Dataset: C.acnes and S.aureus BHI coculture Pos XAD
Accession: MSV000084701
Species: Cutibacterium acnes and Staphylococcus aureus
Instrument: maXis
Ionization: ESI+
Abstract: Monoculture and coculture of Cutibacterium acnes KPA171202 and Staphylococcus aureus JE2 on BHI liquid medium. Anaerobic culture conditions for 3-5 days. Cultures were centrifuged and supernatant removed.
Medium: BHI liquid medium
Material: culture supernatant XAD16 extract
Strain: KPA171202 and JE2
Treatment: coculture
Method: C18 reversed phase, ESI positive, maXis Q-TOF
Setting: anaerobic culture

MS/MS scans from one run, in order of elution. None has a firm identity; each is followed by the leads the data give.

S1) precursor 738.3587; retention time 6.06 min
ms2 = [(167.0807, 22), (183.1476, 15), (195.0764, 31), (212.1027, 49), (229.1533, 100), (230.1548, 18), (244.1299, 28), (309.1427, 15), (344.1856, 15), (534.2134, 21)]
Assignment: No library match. No formula scored well.

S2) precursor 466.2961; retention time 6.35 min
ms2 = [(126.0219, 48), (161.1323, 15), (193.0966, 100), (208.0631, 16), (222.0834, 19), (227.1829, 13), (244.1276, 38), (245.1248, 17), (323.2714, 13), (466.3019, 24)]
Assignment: The ion is C26H44NO4S+. Some main peaks are unassigned, so the spectrum may be mixed.

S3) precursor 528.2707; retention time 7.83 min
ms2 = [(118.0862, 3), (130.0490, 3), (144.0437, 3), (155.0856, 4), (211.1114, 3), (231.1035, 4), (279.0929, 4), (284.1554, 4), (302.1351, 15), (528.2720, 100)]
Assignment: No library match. No formula scored well. Fragments with one fitting formula: 155.0856 C12H11+, 130.0490 C5H8NO3+, 118.0862 C5H12NO2+.

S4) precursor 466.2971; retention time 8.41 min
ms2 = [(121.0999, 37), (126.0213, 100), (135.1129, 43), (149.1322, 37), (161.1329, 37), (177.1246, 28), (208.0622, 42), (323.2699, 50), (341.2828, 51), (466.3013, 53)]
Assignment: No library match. No formula scored well. Fragments with one fitting formula: 149.1322 C11H17+, 121.0999 C9H13+.
